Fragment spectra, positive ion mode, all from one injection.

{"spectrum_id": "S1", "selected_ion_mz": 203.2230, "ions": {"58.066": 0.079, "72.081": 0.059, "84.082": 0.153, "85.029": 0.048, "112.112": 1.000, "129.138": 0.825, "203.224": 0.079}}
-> Ion formula probably C10H27N4+. This spectrum alone may not be enough to confirm it. Some main peaks are unassigned, so the spectrum may be mixed.

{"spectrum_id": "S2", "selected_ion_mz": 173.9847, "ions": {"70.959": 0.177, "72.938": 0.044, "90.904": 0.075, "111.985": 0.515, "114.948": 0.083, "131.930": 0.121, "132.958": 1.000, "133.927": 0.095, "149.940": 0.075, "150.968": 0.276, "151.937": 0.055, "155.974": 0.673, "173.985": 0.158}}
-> Reads as inorganic or metal-containing ion. Confidence 0.80.

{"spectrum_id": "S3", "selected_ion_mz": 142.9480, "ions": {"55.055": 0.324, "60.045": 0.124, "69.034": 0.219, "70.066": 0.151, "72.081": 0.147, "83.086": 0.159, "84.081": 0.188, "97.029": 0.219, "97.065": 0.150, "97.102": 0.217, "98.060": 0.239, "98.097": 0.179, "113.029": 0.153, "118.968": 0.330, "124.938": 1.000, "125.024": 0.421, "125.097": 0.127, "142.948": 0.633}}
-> Mass differences fit H2O to 124.938.

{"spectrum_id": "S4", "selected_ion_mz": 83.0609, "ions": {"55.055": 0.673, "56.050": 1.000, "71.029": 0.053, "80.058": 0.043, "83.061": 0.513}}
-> Mass differences fit HCN to 56.050. By mass alone: 56.050 C3H6N+, 55.055 C4H7+.

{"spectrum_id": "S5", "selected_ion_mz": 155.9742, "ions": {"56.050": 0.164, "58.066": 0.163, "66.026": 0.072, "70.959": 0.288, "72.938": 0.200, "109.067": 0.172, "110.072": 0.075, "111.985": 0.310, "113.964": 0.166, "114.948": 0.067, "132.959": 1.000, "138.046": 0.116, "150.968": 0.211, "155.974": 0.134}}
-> Reads as inorganic or metal-containing ion. Confidence 0.80.

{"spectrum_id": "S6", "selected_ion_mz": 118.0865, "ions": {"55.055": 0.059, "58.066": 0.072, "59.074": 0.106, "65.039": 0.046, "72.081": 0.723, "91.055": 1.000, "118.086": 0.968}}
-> Composition C5H12NO2+; not identified further.

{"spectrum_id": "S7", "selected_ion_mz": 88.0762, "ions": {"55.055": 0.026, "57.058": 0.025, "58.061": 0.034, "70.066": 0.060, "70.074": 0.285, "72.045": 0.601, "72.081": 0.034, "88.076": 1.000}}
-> Likely formula C4H9NO ([M+H]+, ion C4H10NO+). Confidence 0.71.
Fragment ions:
88.076 C4H10NO+ precursor
72.045 C3H6NO+ loss of CH4
70.066 C4H8N+ loss of H2O
Chance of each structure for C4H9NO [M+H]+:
Dimethylacetamide, CC(=O)N(C)C (0.34)
Butyramide, CCCC(N)=O (0.14)
Isobutyramide, CC(C)C(N)=O (0.11)
3-aminobut-3-en-1-ol, C=C(N)CCO (0.04)
3-iminobutan-1-ol, CC(=N)CCO (0.04)
not listed (0.33)

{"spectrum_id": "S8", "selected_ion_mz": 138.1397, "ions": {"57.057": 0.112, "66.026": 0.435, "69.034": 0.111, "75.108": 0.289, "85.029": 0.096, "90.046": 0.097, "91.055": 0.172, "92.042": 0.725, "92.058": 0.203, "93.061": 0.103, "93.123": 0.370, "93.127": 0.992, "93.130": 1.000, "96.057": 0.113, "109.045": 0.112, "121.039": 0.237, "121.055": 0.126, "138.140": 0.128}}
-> No confident match or formula.

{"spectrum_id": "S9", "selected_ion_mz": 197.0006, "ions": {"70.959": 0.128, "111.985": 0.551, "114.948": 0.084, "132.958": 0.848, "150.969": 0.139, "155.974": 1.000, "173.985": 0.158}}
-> Reads as inorganic or metal-containing ion. Confidence 0.80.

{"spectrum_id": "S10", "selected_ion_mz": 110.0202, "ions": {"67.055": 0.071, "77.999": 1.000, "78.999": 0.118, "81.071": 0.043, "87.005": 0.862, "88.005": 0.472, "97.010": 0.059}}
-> Reads as magnesium adduct ion (MgC2H4N3O+). This scan alone may not settle the call. Confidence 0.89.

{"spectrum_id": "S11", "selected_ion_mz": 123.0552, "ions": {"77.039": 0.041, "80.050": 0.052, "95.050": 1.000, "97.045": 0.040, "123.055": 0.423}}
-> Composition C6H7N2O+; not identified further.

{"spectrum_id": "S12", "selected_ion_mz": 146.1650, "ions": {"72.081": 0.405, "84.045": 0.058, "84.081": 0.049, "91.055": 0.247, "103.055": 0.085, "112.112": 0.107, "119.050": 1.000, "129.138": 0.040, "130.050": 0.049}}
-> Composition C7H20N3+; not identified further. Some main peaks are unassigned, so the spectrum may be mixed.

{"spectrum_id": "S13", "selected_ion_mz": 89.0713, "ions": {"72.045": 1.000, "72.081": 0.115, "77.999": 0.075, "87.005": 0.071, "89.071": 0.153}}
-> Likely formula C3H8N2O ([M+H]+, ion C3H9N2O+). Confidence 0.79.
Fragment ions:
89.071 C3H9N2O+ precursor
72.045 C3H6NO+ loss of NH3
Chance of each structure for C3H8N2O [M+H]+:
1,1-Dimethylurea, CN(C)C(N)=O (0.07)
beta-alaninamide, NCCC(N)=O (0.07)
not listed (0.86)

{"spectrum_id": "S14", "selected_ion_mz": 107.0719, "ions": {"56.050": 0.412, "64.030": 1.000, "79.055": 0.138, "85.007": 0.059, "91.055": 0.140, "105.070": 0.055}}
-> By mass alone: 91.055 C7H7+, 79.055 C6H7+, 56.050 C3H6N+.

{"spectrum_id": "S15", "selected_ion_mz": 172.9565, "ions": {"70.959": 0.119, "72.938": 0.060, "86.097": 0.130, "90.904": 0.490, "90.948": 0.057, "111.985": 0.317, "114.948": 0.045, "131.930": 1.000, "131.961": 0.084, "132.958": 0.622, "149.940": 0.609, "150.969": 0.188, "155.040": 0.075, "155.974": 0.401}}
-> Reads as inorganic or metal-containing ion. Confidence 0.80.

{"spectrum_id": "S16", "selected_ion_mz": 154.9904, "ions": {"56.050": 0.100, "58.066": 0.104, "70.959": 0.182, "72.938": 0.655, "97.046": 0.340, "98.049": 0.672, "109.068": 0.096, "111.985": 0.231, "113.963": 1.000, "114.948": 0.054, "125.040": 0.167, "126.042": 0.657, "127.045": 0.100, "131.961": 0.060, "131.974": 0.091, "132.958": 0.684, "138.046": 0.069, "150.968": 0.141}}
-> Reads as inorganic or metal-containing ion. This scan alone may not settle the call. Confidence 0.78.

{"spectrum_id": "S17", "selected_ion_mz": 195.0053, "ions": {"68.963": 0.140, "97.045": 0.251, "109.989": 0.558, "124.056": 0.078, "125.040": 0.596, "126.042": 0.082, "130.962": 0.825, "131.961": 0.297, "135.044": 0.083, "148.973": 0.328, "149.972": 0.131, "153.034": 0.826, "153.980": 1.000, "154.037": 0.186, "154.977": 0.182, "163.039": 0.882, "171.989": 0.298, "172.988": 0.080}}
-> Reads as inorganic or metal-containing ion. Confidence 0.80.

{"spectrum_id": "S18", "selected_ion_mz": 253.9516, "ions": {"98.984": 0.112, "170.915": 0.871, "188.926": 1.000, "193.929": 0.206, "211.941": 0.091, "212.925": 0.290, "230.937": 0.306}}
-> Reads as inorganic or metal-containing ion. Confidence 0.80.

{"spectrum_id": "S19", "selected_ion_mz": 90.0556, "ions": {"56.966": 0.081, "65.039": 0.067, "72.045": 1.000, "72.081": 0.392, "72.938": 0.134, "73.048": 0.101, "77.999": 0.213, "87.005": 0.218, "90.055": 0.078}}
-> Likely formula C3H7NO2 ([M+H]+, ion C3H8NO2+).

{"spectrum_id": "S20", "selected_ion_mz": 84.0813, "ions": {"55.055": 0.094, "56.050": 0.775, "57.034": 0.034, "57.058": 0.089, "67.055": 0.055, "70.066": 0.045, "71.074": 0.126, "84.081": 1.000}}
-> Likely formula C5H9N ([M+H]+, ion C5H10N+). Confidence 0.84.
Fragment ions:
84.081 C5H10N+ precursor
70.066 C4H8N+ loss of CH2
67.055 C5H7+ loss of NH3
56.050 C3H6N+ loss of C2H4
55.055 C4H7+ loss of CH3N

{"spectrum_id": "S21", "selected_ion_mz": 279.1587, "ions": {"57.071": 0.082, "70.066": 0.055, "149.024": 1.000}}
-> [M+H]+ of C16H22O4; a weak lead is Dibutyl phthalate, CCCCOC(=O)c1ccccc1C(=O)OCCCC or something close to it. Confidence 0.68.
Fragment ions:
149.024 C8H5O3+
57.071 C4H9+
Chance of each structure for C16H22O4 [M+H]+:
Dibutyl phthalate, CCCCOC(=O)c1ccccc1C(=O)OCCCC (0.68)
Diisobutyl phthalate, CC(C)COC(=O)c1ccccc1C(=O)OCC(C)C (0.09)
not listed (0.23)

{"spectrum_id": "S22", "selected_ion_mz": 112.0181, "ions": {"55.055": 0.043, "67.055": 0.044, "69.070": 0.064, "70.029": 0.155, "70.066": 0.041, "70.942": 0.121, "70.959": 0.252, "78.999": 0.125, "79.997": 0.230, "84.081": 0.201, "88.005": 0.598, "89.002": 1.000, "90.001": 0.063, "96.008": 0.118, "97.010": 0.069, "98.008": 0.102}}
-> No confident match or formula.

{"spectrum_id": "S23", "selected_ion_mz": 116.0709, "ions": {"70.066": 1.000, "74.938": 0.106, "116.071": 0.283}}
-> [M+H]+ of C5H9NO2, probably Proline, O=C(O)C1CCCN1. Confidence 0.78.
Fragment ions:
116.071 C5H10NO2+ precursor
70.066 C4H8N+ pyrrolinium (proline/pyrrolidine immonium)
Chance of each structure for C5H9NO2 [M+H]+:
Proline, O=C(O)C1CCCN1 (0.78)
2-(prop-1-enylamino)acetic acid, CC=CNCC(=O)O (0.03)
not listed (0.19)

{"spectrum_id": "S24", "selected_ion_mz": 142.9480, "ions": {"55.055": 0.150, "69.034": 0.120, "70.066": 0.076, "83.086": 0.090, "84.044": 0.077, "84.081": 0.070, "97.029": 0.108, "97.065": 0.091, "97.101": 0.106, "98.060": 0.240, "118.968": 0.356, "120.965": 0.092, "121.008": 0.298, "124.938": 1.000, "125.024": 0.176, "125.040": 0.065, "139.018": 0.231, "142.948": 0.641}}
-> Mass differences fit H2O to 124.938.

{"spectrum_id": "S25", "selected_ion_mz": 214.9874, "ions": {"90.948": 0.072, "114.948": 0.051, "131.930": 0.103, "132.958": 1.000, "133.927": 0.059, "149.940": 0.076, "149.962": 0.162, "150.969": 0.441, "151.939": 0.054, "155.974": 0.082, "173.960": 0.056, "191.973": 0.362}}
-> Reads as inorganic or metal-containing ion. Confidence 0.80.

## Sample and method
Source given for the study: Rattus norvegicus
Instrument: Thermo Q Exactive HF-X Orbitrap
Run details: method: positive ion mode, reversed phase HSS T3; chromatography: Reversed phase; ACQUITY UPLC HSS T3 (100 x 2.1mm,1.8um); material: Rat H9C2 cell line
Title: The metabolic effects of succinylation and desuccinylation of HADHB at lysine 292
Accession: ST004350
